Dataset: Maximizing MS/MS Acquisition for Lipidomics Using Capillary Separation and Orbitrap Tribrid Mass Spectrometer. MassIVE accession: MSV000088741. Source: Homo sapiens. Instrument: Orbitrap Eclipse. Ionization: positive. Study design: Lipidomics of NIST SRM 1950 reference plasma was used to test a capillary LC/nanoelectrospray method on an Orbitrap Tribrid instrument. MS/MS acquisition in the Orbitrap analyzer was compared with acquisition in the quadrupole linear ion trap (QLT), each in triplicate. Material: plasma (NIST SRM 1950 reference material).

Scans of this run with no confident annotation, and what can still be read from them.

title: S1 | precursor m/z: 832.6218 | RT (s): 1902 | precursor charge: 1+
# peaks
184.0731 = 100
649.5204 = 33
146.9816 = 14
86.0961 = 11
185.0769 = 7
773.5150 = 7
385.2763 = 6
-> Tentative composition C49H87NO7P+.
Annotated peaks: 86.0961 C5H12N+ | 184.0731 C5H15NO4P+ | 649.5204 C46H67NO+•

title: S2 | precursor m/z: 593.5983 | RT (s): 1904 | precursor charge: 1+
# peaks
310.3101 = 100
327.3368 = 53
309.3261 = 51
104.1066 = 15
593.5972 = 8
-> Likely CCCCCCCCCCCCCCCCCC(=O)NCCNC(=O)CCCCCCCCCCCCCCCCC or a close isomer (C38H76N2O2, [M+H]+). Class: Fatty Acyls.
Ranked candidates for C38H76N2O2 [M+H]+: CCCCCCCCCCCCCCCCCC(=O)NCCNC(=O)CCCCCCCCCCCCCCCCC: 74% | other: 26%
Annotated peaks: 104.1066 C5H14NO+ | 309.3261 C20H41N2+ | 310.3101 C20H40NO+ | 327.3368 C20H43N2O+ | 593.5972 C38H77N2O2+ precursor

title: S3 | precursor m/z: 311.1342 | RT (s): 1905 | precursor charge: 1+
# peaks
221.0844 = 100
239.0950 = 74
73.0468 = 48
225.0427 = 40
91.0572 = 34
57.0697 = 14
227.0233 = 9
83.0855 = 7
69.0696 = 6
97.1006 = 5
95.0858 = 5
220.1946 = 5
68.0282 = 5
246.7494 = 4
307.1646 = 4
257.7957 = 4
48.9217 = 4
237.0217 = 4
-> Likely siloxane background ion.

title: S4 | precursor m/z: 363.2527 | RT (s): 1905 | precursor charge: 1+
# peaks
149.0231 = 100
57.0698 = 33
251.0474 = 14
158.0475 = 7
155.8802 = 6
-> Tentatively Diheptyl phthalate, CCCCCCCOC(=O)c1ccccc1C(=O)OCCCCCCC or a related isomer (C22H34O4, [M+H]+). Class: Benzene and substituted derivatives.
Ranked candidates for C22H34O4 [M+H]+: Diheptyl phthalate, CCCCCCCOC(=O)c1ccccc1C(=O)OCCCCCCC: 40% | Diisoheptyl phthalate, CC(C)CCCCOC(=O)c1ccccc1C(=O)OCCCCC(C)C: 19% | 2-tetradecoxycarbonylbenzoic acid, CCCCCCCCCCCCCCOC(=O)c1ccccc1C(=O)O: 5% | 2-(12-methyltridecoxycarbonyl)benzoic acid, CC(C)CCCCCCCCCCCOC(=O)c1ccccc1C(=O)O: 3% | Hexyl octyl phthalate, CCCCCCCCOC(=O)c1ccccc1C(=O)OCCCCCC: 3% | other: 30%
Annotated peaks: 57.0698 C4H9+ | 149.0231 C8H5O3+

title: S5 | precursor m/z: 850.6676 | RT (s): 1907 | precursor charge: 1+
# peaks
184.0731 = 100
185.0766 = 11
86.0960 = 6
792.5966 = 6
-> Likely the lipid PC O-42:5 (C50H92NO7P, [M+H]+).
Annotated peaks: 86.0960 C5H12N+ | 184.0731 C5H15NO4P+

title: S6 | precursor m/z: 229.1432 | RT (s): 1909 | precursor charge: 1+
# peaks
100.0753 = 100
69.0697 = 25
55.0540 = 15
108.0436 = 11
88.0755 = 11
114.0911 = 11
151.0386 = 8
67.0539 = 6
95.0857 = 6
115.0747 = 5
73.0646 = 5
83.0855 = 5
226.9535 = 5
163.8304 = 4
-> Tentative composition C12H21O4+. Another ion of the same compound would help confirm this. Much of the strong signal is not assigned to this ion.

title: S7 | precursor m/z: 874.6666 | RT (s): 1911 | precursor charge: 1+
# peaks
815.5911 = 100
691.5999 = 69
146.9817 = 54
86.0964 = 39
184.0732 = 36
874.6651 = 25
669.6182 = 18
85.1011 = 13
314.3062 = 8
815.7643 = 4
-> Mass differences fit C3H9N to 815.5911. Fragments with one fitting formula: 86.0964 C5H12N+, 85.1011 C6H13+. No confident formula. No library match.

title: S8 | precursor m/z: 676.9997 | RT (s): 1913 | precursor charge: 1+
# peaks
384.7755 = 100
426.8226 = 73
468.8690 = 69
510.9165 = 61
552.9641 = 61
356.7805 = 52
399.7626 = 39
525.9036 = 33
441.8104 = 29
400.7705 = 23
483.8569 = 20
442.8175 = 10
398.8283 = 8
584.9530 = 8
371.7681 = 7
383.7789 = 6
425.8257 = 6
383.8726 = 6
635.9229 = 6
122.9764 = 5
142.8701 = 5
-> Likely inorganic or metal-containing ion.

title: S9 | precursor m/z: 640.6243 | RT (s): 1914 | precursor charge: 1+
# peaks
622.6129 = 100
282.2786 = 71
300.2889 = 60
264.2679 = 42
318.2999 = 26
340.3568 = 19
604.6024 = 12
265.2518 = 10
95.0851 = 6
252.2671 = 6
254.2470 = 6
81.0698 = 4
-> Likely the lipid Cer 40:0;O3 (C40H81NO4, [M+H]+).
Annotated peaks: 81.0698 C6H9+ | 95.0851 C7H11+ | 252.2671 C17H34N+ | 254.2470 C16H32NO+ | 264.2679 C18H34N+ | 265.2518 C18H33O+ | 282.2786 C18H36NO+ | 300.2889 C18H38NO2+ | 318.2999 C18H40NO3+ | 340.3568 C22H46NO+ | 604.6024 C40H78NO2+ (loss of 2 H2O) | 622.6129 C40H80NO3+ (loss of H2O)

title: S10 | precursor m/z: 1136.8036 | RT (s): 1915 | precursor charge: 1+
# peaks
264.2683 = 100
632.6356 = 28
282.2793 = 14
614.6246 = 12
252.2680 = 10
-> Tentative composition C60H114NO18+. This scan alone may not settle the call.
Ranked candidates for C60H113NO18 [M+H]+: CCCCCCCCCCCCCC=CC(O)C(COC1OC(CO)C(OC2OC(CO)C(OC3OC(CO)C(O)C(O)C3O)C(O)C2O)C(O)C1O)NC(=O)CCCCCCCCCCCCCCCCCCCCCCC: 24% | CCCCCCCCCCCCCC=CC(O)C(COC1OC(CO)C(O)C(OC2OC(CO)C(O)C(O)C2O)C1OC1OC(CO)C(O)C(O)C1O)NC(=O)CCCCCCCCCCCCCCCCCCCCCCC: 6% | iGb3Cer d18:1/24:0, CCCCCCCCCCCCCC=CC(O)C(COC1OC(CO)C(OC2OC(CO)C(O)C(OC3OC(CO)C(O)C(O)C3O)C2O)C(O)C1O)NC(=O)CCCCCCCCCCCCCCCCCCCCCCC: 3% | other: 67%
Annotated peaks: 252.2680 C17H34N+ | 264.2683 C18H34N+ | 282.2793 C18H36NO+

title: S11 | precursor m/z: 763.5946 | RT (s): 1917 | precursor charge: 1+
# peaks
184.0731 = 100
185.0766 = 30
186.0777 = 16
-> Tentative composition C41H84N2O8P+.
Annotated peaks: 184.0731 C5H15NO4P+

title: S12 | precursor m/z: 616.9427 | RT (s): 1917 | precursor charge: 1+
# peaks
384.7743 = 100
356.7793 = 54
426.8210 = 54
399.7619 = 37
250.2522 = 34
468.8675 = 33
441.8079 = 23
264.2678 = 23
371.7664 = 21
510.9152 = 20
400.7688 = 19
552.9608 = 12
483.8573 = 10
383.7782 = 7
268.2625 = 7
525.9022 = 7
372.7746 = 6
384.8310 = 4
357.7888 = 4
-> Likely inorganic or metal-containing ion.

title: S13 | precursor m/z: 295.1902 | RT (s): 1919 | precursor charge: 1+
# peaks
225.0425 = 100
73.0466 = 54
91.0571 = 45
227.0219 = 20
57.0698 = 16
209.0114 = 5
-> Likely siloxane background ion.

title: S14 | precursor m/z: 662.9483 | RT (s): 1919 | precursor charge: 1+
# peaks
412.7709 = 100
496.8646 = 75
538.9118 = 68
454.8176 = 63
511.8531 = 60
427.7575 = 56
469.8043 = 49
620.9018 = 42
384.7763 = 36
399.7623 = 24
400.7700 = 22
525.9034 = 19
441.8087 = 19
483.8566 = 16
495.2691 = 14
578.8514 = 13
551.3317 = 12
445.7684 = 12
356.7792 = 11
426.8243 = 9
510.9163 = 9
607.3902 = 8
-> Likely inorganic or metal-containing ion.

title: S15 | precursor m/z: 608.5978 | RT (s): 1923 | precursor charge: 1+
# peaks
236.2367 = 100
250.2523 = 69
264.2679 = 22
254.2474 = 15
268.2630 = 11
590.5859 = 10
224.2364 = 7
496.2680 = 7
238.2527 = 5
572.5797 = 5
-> A weak lead: Cer 39:1;O2, C39H77NO3, [M+H]+.
Annotated peaks: 224.2364 C15H30N+ | 236.2367 C16H30N+ | 238.2527 C16H32N+ | 250.2523 C17H32N+ | 254.2474 C16H32NO+ | 264.2679 C18H34N+ | 268.2630 C17H34NO+ | 590.5859 C39H76NO2+ (loss of H2O)

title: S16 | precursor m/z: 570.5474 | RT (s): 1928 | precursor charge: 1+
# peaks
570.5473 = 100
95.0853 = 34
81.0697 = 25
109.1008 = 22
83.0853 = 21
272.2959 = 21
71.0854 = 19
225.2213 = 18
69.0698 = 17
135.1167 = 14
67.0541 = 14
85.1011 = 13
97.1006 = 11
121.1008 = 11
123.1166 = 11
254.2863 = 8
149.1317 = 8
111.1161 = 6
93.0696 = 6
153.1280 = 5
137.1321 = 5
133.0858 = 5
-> Fragments with one fitting formula: 149.1317 C11H17+, 137.1321 C10H17+, 135.1167 C10H15+, 133.0858 C6H13O3+, 123.1166 C9H15+, 121.1008 C9H13+, 111.1161 C8H15+, 109.1008 C8H13+, 97.1006 C7H13+, 95.0853 C7H11+, 93.0696 C7H9+, 85.1011 C6H13+, 83.0853 C6H11+, 81.0697 C6H9+, 71.0854 C5H11+, 69.0698 C5H9+, 67.0541 C5H7+. No confident formula. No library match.

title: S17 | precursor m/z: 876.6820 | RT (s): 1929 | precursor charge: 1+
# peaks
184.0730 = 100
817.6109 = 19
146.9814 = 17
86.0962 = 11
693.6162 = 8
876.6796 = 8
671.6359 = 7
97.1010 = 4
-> Likely the lipid PC O-44:6 (C52H94NO7P, [M+H]+). This scan alone may not settle the call.
Annotated peaks: 86.0962 C5H12N+ | 97.1010 C7H13+ | 184.0730 C5H15NO4P+ | 817.6109 C49H86O7P+ (loss of C3H9N) | 876.6796 C52H95NO7P+ precursor

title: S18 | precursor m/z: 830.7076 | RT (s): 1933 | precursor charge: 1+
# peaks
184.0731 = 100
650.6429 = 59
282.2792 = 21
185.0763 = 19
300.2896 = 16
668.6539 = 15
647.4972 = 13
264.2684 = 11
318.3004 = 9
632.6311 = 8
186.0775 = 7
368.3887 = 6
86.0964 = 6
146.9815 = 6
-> Mass differences fit C6H10O5 to 668.6539, C6H12O6 to 650.6429. Fragments with one fitting formula: 86.0964 C5H12N+. No confident formula. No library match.

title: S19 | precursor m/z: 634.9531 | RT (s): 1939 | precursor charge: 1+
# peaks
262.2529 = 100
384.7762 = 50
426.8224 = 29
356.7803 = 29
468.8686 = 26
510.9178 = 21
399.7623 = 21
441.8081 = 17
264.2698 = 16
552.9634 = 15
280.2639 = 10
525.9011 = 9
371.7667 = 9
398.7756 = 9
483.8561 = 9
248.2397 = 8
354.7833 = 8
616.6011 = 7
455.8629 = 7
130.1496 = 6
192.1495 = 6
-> Likely inorganic or metal-containing ion.

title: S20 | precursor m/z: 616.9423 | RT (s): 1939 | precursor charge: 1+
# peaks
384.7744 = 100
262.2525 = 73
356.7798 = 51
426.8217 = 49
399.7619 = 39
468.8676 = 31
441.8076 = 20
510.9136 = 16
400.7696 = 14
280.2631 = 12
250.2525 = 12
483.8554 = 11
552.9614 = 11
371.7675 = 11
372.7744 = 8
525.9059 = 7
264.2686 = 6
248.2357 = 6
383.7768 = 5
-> Likely inorganic or metal-containing ion.

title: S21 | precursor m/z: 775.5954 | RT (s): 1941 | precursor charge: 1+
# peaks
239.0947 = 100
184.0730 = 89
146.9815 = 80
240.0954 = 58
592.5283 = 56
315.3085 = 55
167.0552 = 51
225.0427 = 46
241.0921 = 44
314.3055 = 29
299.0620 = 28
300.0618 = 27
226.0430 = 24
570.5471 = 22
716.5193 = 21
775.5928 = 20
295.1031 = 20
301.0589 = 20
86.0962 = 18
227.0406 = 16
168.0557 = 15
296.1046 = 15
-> Tentative composition C42H84N2O8P+. This scan alone may not settle the call.

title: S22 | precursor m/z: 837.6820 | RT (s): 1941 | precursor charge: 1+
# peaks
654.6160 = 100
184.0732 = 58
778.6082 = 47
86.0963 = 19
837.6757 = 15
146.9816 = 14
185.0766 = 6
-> Likely the lipid SM 42:1;O2 (C47H95N2O6P, [M+Na]+).
Annotated peaks: 86.0963 C5H12N+ | 146.9816 C2H5NaO4P+ | 778.6082 C44H86NNaO6P+ (loss of C3H9N) | 837.6757 C47H95N2NaO6P+ precursor
